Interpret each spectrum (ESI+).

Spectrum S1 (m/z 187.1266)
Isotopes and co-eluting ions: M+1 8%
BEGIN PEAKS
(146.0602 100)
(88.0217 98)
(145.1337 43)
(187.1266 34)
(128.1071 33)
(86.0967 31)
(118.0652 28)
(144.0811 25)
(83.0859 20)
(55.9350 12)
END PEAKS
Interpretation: Ion formula C9H19N2S+; adduct and structure open. A better scan would help confirm this. Much of the strong signal is not assigned to this ion. It comes off at 3.6 min. Collision energy 30.

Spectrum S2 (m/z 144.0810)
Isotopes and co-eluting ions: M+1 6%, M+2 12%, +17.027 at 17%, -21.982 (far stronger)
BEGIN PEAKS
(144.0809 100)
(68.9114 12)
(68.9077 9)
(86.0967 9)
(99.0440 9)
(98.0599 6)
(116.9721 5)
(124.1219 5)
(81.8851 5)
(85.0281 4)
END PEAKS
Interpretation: Tentative composition C10H10N+. A better scan would help confirm this. It comes off at 4.0 min. Collision energy 30.

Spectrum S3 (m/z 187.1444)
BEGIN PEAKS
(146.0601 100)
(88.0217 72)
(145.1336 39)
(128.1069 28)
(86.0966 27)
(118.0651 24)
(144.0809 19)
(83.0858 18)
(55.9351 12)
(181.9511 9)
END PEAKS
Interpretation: Ion formula C9H19N2O2+; adduct and structure open. May be an in-source fragment. Much of the strong signal is not assigned to this ion. The spectrum may be mixed. It comes off at 3.6 min. Collision energy 30.

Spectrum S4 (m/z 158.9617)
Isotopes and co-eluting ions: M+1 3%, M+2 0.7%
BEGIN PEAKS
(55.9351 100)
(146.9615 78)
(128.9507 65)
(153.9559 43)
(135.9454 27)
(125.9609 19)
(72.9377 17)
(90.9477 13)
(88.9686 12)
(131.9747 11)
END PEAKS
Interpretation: Reads as inorganic or metal-containing ion. (p = 0.80). It comes off at 3.6 min. Collision energy 30.

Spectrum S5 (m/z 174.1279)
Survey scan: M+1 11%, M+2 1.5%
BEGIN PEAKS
(174.1277 100) C12H16N+ (precursor)
(132.0809 19) C9H10N+ loss of C3H6
(118.0650 7) C8H8N+ loss of C4H8
(159.1044 6) C11H13N+•
(87.0442 3)
(145.0885 3) C10H11N+•
(88.0216 3)
(144.0807 3) C10H10N+ loss of C2H6
(55.0184 2)
(130.0321 2)
END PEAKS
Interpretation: Tentatively 2,2,4-Trimethyl-1,2-dihydroquinoline, CC1=CC(C)(C)Nc2ccccc21 (C12H15N, [M+H]+). Likely class: Quinolines and derivatives. (p = 0.65). It comes off at 3.9 min. Collision energy 30.
Chance of each structure for C12H15N [M+H]+: 0.65 2,2,4-Trimethyl-1,2-dihydroquinoline, CC1=CC(C)(C)Nc2ccccc21 | 0.35 none of these

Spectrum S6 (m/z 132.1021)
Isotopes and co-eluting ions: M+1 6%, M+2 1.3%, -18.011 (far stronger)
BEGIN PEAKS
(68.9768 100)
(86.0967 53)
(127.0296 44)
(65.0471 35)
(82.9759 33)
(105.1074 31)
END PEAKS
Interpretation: Likely formula C6H13NO2 ([M+H]+, ion C6H14NO2+). Much of the strong signal is not assigned to this ion. It comes off at 4.0 min. Collision energy 30.

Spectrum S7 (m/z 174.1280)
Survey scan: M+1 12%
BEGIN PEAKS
(174.1278 100) C12H16N+ (precursor)
(132.0807 20) C9H10N+ loss of C3H6
(87.0441 8)
(118.0650 5) C8H8N+ loss of C4H8
(145.0885 4) C10H11N+•
(159.1043 4) C11H13N+•
(130.0322 3)
(88.0214 3)
(144.0807 2) C10H10N+ loss of C2H6
(106.0653 2) C7H8N+ loss of C5H8
END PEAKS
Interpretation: Tentatively 2,2,4-Trimethyl-1,2-dihydroquinoline, CC1=CC(C)(C)Nc2ccccc21 (C12H15N, [M+H]+). Likely class: Quinolines and derivatives. (p = 0.65). It comes off at 3.6 min. Collision energy 30.
Chance of each structure for C12H15N [M+H]+: 0.65 2,2,4-Trimethyl-1,2-dihydroquinoline, CC1=CC(C)(C)Nc2ccccc21 | 0.35 none of these

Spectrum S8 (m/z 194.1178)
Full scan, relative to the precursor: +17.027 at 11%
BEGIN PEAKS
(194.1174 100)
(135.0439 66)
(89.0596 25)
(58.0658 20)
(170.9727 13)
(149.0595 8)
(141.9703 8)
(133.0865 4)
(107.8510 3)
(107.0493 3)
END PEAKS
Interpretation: Losses from the precursor: C2H7N to 149.0595, C3H9N to 135.0439. Small ions: 89.0596 C4H9O2+, 58.0658 C3H8N+. It comes off at 3.9 min. Collision energy 30.

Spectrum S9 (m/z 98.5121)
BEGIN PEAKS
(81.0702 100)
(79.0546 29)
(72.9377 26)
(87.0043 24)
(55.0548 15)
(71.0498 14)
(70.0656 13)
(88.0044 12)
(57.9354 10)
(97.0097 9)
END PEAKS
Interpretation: No annotation. It comes off at 3.6 min. Collision energy 30.

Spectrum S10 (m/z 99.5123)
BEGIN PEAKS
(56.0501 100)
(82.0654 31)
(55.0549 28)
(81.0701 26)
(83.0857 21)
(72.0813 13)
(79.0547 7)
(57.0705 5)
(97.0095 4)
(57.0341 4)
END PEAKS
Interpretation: No confident match or formula. The spectrum may be mixed. It comes off at 3.9 min. Collision energy 30.

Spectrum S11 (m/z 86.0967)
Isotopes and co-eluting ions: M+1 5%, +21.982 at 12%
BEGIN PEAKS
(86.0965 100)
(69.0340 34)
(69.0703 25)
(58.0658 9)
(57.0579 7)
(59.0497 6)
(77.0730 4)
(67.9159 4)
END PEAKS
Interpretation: Ion formula C5H12N+; adduct and structure open. May be an in-source fragment. It comes off at 3.7 min. Collision energy 30.

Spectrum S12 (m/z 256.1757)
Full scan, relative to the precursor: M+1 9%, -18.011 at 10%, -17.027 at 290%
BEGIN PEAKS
(89.0598 100) C4H9O2+ from *CCOCCO
(133.0858 74)
(239.1487 49) C10H23O6+ loss of NH3
(68.9431 39)
(149.1149 20)
(57.0706 14) C4H9+
(176.1255 12)
(124.1188 11)
(81.8779 10)
END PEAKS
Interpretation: Likely pentaethylene glycol, OCCOCCOCCOCCOCCO (C10H22O6, [M+NH4]+). Likely class: Organooxygen compounds. (p = 0.86). It comes off at 3.9 min. Collision energy 30.
Chance of each structure for C10H22O6 [M+NH4]+: 0.86 pentaethylene glycol, OCCOCCOCCOCCOCCO | 0.14 none of these

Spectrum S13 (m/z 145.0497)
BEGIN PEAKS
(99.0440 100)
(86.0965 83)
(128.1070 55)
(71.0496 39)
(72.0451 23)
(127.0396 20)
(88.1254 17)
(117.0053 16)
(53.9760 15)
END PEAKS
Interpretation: Losses from the precursor: CH2O2 to 99.0440, C2H2O3 to 71.0496. Small ions: 127.0396 C6H7O3+, 99.0440 C5H7O2+, 72.0451 C3H6NO+, 71.0496 C4H7O+. The spectrum may be mixed. It comes off at 3.8 min. Collision energy 30.

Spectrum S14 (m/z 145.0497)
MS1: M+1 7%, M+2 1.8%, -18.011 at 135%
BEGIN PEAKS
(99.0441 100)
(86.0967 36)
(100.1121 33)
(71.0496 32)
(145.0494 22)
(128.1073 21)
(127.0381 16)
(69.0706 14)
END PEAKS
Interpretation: Losses from the precursor: H2O to 127.0381, CH2O2 to 99.0441, C2H2O3 to 71.0496. Small ions: 99.0441 C5H7O2+, 71.0496 C4H7O+, 69.0706 C5H9+. It comes off at 3.6 min. Collision energy 30.

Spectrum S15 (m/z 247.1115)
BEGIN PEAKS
(86.0966 100) C5H12N+
(116.0706 95) C5H10NO2+
(201.1234 81) C9H17N2O3+ loss of CH2S
(104.0528 60) C4H10NS+
(132.1019 42) C6H14NO2+
(70.0294 26) C3H4NO+
(56.0502 22) C3H6N+
(74.0241 20) C2H4NO2+
(70.0657 16) C4H8N+
(88.0395 11) C3H6NO2+
END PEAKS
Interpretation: Tentatively Methionylproline, CSCCC(N)C(=O)N1CCCC1C(=O)O or a related isomer (C10H18N2O3S, [M+H]+). Likely class: Carboxylic acids and derivatives. (p = 0.67) The spectrum may be mixed. It comes off at 4.0 min. Collision energy 30.
Chance of each structure for C10H18N2O3S [M+H]+: 0.67 Methionylproline, CSCCC(N)C(=O)N1CCCC1C(=O)O | 0.33 none of these

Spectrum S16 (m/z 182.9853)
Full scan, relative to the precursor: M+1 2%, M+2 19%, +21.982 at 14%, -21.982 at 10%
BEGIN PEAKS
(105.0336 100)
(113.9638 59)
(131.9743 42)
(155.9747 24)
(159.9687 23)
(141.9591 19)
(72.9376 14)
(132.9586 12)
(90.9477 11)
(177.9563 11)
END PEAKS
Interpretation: Reads as inorganic or metal-containing ion. (p = 0.80). It comes off at 3.6 min. Collision energy 30.

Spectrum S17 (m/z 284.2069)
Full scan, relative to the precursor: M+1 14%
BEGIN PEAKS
(239.1491 100) C10H23O6+ loss of C2H7N
(89.0596 44) C4H9O2+
(133.0862 33)
(103.0391 29) C4H7O3+
(57.0706 14) C4H9+
(221.1022 12)
(266.1358 11)
(71.0860 8) C5H11+
(103.0754 8) C5H11O2+
(147.0655 8) C6H11O4+
END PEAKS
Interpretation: Likely formula C12H26O6 ([M+NH4]+, ion C12H30NO6+). (p = 0.86). It comes off at 3.8 min. Collision energy 30.

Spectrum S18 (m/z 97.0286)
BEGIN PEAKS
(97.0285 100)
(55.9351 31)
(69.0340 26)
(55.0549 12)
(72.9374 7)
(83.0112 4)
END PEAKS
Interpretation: Tentative composition C5H5O2+. A better scan would help confirm this. The spectrum may be mixed. It comes off at 4.0 min. Collision energy 30.

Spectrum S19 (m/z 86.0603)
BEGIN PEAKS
(86.0602 100) C4H8NO+ (precursor)
(69.0704 8)
(69.0341 8) C4H5O+ loss of NH3
(58.0657 4) C3H8N+ loss of CO
(68.0501 3) C4H6N+ loss of H2O
END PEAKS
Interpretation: Ion formula C4H8NO+; adduct and structure open. (p = 1.00) The spectrum may be mixed. It comes off at 3.8 min. Collision energy 30.

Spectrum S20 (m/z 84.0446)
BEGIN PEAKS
(84.0447 100) C4H6NO+ (precursor)
(56.0501 51) C3H6N+ loss of CO
(55.0549 4)
(67.0546 3)
END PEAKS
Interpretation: Likely formula C4H5NO ([M+H]+, ion C4H6NO+). (p = 0.80) The spectrum may be mixed. It comes off at 3.9 min. Collision energy 30.

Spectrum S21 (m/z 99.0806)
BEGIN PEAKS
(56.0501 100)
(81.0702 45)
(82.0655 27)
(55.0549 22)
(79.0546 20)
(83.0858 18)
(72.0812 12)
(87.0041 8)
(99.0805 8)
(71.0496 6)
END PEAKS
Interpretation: Ion formula C6H11O+; adduct and structure open. The spectrum may be mixed. It comes off at 3.6 min. Collision energy 30.

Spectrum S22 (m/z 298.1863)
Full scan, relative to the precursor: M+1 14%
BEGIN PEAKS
(253.1282 100) C10H21O7+ loss of C2H7N
(280.1176 82)
(234.1116 55)
(120.0804 45)
(103.0390 41) C4H7O3+
(235.1178 37) C10H19O6+ loss of C2H9NO
(298.1874 34) C12H28NO7+ (precursor)
(87.0441 32) C4H7O2+
(207.1227 29) C9H19O5+ loss of C3H9NO2
(262.1060 27)
END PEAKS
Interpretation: Ion formula C12H28NO7+; adduct and structure open. A better scan would help confirm this. (p = 0.98). It comes off at 3.5 min. Collision energy 30.

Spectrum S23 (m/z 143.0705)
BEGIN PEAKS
(85.0287 100) C4H5O2+ loss of C3H6O
(120.0238 43)
(59.0498 39) C3H7O+ loss of C4H4O2
(98.8830 35)
(117.0713 31)
END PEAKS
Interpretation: Tentative composition C7H11O3+. (p = 0.88) The spectrum may be mixed. It comes off at 4.0 min. Collision energy 30.

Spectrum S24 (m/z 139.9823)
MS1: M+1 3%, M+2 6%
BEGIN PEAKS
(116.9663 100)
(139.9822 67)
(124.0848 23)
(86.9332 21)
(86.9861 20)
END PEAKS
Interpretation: Reads as inorganic or metal-containing ion. (p = 0.65). It comes off at 4.0 min. Collision energy 30.

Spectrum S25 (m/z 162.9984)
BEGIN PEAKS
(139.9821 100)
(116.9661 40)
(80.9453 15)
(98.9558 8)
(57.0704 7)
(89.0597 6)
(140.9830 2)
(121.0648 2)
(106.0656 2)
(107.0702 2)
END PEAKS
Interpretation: Reads as inorganic or metal-containing ion. (p = 0.80) The spectrum may be mixed. It comes off at 3.8 min. Collision energy 30.

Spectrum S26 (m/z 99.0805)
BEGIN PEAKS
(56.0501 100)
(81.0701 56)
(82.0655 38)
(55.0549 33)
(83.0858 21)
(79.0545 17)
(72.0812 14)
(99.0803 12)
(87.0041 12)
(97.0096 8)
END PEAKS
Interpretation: Likely formula C6H10O ([M+H]+, ion C6H11O+). The spectrum may be mixed. It comes off at 3.9 min. Collision energy 30.

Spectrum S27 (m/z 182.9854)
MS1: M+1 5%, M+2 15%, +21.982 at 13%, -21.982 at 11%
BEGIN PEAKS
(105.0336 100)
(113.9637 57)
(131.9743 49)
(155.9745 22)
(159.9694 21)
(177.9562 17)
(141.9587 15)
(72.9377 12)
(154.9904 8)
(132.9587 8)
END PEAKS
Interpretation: Reads as inorganic or metal-containing ion. (p = 0.80). It comes off at 3.8 min. Collision energy 30.

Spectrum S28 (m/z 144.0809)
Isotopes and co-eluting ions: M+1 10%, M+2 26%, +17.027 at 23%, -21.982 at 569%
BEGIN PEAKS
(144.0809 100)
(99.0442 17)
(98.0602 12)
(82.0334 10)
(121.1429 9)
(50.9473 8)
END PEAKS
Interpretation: Tentative composition C10H10N+. It comes off at 3.7 min. Collision energy 30.

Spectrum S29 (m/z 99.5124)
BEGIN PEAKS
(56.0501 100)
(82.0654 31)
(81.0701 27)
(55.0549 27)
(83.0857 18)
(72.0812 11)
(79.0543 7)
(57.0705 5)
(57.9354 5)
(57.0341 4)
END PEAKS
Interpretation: Not annotated. The spectrum may be mixed. It comes off at 3.7 min. Collision energy 30.

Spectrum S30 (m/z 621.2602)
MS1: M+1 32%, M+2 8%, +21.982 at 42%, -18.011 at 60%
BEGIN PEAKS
(85.0285 100) C4H5O2+
(143.0705 54) C7H11O3+
(221.1024 51) C9H17O6+
(97.0285 43) C5H5O2+
(111.0442 35) C6H7O2+
(185.0811 25) C9H13O4+
(203.0912 25) C9H15O5+
(101.0600 23) C5H9O2+
(83.0492 13) C5H7O+
(109.0284 11) C6H5O2+
END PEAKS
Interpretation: Likely formula C24H44O18 ([M+H]+, ion C24H45O18+). Likely class: Organooxygen compounds. (p = 0.85). It comes off at 3.7 min. Collision energy 30.

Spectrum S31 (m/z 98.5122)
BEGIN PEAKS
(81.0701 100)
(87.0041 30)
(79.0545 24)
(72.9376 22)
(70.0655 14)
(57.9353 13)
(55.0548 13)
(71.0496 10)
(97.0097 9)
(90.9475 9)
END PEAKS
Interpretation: Unassigned. It comes off at 3.8 min. Collision energy 30.

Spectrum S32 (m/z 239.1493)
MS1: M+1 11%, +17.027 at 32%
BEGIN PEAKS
(89.0598 100) C4H9O2+ from *CCOCCO
(133.0860 39)
(177.1126 4) C8H17O4+ from *CCOCCOCCOCCO
(239.1490 3) C10H23O6+ (precursor)
(195.1224 3)
(57.0706 3)
(107.0703 3)
(151.0960 2)
END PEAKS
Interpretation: Likely pentaethylene glycol, OCCOCCOCCOCCOCCO (C10H22O6, [M+H]+). Likely class: Organooxygen compounds. (p = 0.90). It comes off at 4.0 min. Collision energy 30.
Chance of each structure for C10H22O6 [M+H]+: 0.90 pentaethylene glycol, OCCOCCOCCOCCOCCO | 0.10 none of these

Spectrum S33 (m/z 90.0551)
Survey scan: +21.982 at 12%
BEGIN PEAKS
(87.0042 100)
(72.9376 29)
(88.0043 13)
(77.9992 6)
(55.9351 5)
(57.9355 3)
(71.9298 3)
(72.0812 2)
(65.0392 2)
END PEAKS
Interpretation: Ion formula C3H8NO2+; adduct and structure open. Much of the strong signal is not assigned to this ion. It comes off at 3.9 min. Collision energy 30.

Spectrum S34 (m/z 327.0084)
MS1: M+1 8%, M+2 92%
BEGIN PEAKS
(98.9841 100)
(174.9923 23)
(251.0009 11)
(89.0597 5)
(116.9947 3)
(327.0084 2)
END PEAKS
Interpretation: Tentative composition C9H19Cl3O4P+. (p = 0.80). It comes off at 3.6 min. Collision energy 30.
Chance of each structure for C9H18Cl3O4P [M+H]+: 0.19 Tris(2-chloropropyl) phosphate, CC(Cl)COP(=O)(OCC(C)Cl)OCC(C)Cl | 0.17 Tris(1-chloro-2-propyl)phosphate, CC(CCl)OP(=O)(OC(C)CCl)OC(C)CCl | 0.06 bis(1-chloropropan-2-yl) 2-chloropropyl phosphate, CC(Cl)COP(=O)(OC(C)CCl)OC(C)CCl | 0.04 1-chloropropan-2-yl bis(2-chloropropyl) phosphate, CC(Cl)COP(=O)(OCC(C)Cl)OC(C)CCl | 0.04 Tris(3-chloropropyl) phosphate, O=P(OCCCCl)(OCCCCl)OCCCCl | 0.50 none of these

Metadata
Acquired on: Thermo Scientific Q Exactive Plus
